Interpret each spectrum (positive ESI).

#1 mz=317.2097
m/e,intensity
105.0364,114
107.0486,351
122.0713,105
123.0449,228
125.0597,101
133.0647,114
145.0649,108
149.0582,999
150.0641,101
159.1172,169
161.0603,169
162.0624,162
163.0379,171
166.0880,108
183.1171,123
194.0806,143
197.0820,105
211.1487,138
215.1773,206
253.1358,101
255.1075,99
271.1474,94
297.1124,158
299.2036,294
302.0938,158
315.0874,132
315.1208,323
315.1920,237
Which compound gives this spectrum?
Ion formula probably C20H29O3+. Retention time: 3.1 min.

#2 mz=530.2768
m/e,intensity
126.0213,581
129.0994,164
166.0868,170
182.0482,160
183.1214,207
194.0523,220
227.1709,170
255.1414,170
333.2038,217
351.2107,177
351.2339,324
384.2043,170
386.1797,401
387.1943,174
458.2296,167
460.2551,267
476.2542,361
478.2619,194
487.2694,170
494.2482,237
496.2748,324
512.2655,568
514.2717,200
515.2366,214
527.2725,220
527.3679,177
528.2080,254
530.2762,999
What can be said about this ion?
Ion formula probably C26H44NO8S+. Retention time: 3.2 min.

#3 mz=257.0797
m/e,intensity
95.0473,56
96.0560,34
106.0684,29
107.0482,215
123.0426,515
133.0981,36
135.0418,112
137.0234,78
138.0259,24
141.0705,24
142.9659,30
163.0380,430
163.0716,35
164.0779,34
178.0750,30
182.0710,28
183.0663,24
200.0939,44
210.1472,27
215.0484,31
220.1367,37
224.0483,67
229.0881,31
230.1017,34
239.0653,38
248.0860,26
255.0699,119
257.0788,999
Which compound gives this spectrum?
[M+H]+ of C15H12O4; a weak lead is Dihydrodaidzein, O=C1c2ccc(O)cc2OCC1c1ccc(O)cc1 or something close to it. This scan alone may not settle the call. Estimated probability 0.54. Retention time: 3.2 min.
Structure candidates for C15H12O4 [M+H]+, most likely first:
Dihydrodaidzein, O=C1c2ccc(O)cc2OCC1c1ccc(O)cc1: 0.38
Demethyl medicarpin, Oc1ccc2c(c1)OC1c3ccc(O)cc3OCC21: 0.07
6-hydroxy-3-(4-hydroxyphenyl)-2,3-dihydrochromen-4-one, O=C1c2cc(O)ccc2OCC1c1ccc(O)cc1: 0.05
other: 0.50
Assigned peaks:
257.0788 C15H13O4+ precursor
163.0380 C9H7O3+ (C6H6O lost)
137.0234 C7H5O3+ (C8H8O lost)
123.0426 C7H7O2+ (C8H6O2 lost)
107.0482 C7H7O+ (C8H6O3 lost)

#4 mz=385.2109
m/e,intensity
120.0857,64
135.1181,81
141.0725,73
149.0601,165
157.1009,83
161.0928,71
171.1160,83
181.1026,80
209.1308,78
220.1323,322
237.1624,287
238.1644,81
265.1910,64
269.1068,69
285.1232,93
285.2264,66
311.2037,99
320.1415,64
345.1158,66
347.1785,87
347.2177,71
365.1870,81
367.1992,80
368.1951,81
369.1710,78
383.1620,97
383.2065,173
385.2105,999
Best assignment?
Ion formula probably C22H29N2O4+. Retention time: 3.1 min.

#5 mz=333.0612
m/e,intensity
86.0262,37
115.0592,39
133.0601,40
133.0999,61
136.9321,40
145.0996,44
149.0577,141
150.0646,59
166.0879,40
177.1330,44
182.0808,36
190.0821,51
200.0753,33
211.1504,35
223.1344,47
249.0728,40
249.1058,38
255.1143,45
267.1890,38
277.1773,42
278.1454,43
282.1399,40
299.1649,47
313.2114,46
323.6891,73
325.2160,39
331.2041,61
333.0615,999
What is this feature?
The ion is C12H14N4NaO4S+. Another ion of the same compound would help confirm this. Retention time: 3.2 min.

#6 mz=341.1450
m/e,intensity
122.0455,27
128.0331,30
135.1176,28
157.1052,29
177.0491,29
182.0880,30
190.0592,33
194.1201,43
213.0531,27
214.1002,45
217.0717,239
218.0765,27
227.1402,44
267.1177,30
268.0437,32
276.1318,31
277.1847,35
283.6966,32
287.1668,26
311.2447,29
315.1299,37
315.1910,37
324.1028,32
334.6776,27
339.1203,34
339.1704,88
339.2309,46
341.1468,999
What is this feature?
The ion is C17H22N2NaO4+. Another ion of the same compound would help confirm this. Retention time: 3.1 min.

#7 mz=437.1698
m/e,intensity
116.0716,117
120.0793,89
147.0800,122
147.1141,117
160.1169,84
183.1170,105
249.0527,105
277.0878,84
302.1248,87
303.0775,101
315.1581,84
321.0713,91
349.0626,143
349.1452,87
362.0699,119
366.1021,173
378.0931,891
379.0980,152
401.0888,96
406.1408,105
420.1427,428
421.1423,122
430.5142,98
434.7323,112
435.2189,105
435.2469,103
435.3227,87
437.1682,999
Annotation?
Mass differences fit NH3 to 420.1427. Formula candidates: C16H29N4O8S+ (34% of fragment height). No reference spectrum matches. Retention time: 3.1 min.

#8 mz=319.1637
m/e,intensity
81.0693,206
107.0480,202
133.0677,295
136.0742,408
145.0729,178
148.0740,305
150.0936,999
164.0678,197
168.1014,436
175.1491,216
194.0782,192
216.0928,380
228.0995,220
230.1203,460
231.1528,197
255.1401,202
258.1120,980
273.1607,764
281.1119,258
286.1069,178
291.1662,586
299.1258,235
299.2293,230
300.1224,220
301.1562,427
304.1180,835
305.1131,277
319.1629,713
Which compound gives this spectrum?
Ion formula probably C17H23N2O4+. This scan alone may not settle the call. Some main peaks are unassigned, so the spectrum may be mixed. Retention time: 3.2 min.

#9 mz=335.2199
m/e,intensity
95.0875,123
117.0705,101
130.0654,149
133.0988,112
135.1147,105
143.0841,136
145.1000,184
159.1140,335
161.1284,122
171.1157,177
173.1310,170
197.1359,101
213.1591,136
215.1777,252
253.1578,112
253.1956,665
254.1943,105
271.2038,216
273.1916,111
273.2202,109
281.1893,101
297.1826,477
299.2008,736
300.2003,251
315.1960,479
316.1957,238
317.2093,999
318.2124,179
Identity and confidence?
C20H31O4+; most likely C20H30O4 as [M+H]+. No structure assigned. Retention time: 3.1 min.

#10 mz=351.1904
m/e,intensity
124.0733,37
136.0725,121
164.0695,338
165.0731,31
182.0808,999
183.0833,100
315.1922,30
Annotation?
C18H27N2O5+; most likely C18H26N2O5 as [M+H]+. No structure assigned. This scan alone may not settle the call. Estimated probability 0.77. Retention time: 3.0 min.
Assigned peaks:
182.0808 C9H12NO3+ (C9H15NO2 lost)
164.0695 C9H10NO2+ (C9H17NO3 lost)

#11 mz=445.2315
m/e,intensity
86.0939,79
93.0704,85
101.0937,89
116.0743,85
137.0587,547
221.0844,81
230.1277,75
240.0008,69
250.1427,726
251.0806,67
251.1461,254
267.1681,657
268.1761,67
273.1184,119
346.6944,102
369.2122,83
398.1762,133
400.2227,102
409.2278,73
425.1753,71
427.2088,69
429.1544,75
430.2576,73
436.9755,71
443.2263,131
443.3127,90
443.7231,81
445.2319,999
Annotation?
C24H33N2O6+; most likely C24H32N2O6 as [M+H]+. No structure assigned. Estimated probability 0.75. Retention time: 3.0 min.
Structure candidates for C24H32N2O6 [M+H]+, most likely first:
JBIR-94, COc1cc(CCC(=O)NCCCCNC(=O)CCc2ccc(O)c(OC)c2)ccc1O: 0.38
other: 0.62
Assigned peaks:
445.2319 C24H33N2O6+ precursor
273.1184 C12H19NO6+•
267.1681 C14H23N2O3+ (C10H10O3 lost)
250.1427 C14H20NO3+ (C10H13NO3 lost)
137.0587 C8H9O2+
93.0704 C7H9+

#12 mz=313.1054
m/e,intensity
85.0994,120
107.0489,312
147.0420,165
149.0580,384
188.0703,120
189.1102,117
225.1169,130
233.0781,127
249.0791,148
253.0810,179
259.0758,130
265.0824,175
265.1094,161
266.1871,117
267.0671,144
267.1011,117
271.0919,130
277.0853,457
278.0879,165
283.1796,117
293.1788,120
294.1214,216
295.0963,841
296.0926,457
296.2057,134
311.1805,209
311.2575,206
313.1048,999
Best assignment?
Ion formula probably C18H17O5+. Some main peaks are unassigned, so the spectrum may be mixed. Retention time: 3.0 min.

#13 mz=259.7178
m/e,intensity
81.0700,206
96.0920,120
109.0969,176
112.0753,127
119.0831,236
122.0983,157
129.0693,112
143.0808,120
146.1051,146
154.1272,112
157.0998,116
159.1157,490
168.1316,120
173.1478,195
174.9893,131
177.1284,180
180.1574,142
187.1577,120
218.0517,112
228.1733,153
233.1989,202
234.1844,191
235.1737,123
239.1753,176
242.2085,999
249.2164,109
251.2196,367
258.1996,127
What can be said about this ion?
Formula: undetermined. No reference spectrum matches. Retention time: 3.0 min.

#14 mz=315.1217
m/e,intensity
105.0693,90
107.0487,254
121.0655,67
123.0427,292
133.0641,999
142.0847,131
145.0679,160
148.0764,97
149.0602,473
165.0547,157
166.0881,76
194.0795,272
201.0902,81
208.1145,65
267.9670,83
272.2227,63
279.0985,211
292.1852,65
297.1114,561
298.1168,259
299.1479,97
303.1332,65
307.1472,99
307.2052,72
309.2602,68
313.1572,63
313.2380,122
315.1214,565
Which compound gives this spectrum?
C18H19O5+; most likely C18H18O5 as [M+H]+. No structure assigned. Class: Furanoid lignans. Estimated probability 0.83. Retention time: 3.2 min.
Structure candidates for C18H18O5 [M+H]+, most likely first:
5-Hydroxyenterolactone, O=C1OCC(Cc2cccc(O)c2)C1Cc1cc(O)cc(O)c1: 0.16
6-Hydroxyenterolactone, O=C1OCC(Cc2cccc(O)c2)C1Cc1cc(O)ccc1O: 0.13
2'-Hydroxyenterolactone, O=C1OCC(Cc2cccc(O)c2O)C1Cc1cccc(O)c1: 0.08
2-Hydroxyenterolactone, O=C1OCC(Cc2cccc(O)c2)C1Cc1cccc(O)c1O: 0.04
6'-Hydroxyenterolactone, O=C1OCC(Cc2cc(O)ccc2O)C1Cc1cccc(O)c1: 0.03
other: 0.56
Assigned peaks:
315.1214 C18H19O5+ precursor
297.1114 C18H17O4+ (H2O lost)
201.0902 C13H13O2+ (C5H6O3 lost)
165.0547 C9H9O3+ (C9H10O2 lost)
133.0641 C9H9O+ (C9H10O4 lost)
123.0427 C7H7O2+ (C11H12O3 lost)
107.0487 C7H7O+
105.0693 C8H9+

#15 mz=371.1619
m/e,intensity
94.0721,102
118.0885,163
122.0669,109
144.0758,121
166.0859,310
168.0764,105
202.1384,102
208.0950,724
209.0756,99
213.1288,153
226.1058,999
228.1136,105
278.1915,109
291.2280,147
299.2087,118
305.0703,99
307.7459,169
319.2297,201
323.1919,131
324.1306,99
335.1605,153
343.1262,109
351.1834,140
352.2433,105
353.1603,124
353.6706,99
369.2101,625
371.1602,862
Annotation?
Small ions: 166.0859 C9H12NO2+, 144.0758 C5H10N3O2+. Formula: undetermined. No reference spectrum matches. Retention time: 3.0 min.

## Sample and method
Sample origin: Mus musculus
MS platform: maXis
Treatment: poly I:C, no Streptococcus
Material: feces
Project: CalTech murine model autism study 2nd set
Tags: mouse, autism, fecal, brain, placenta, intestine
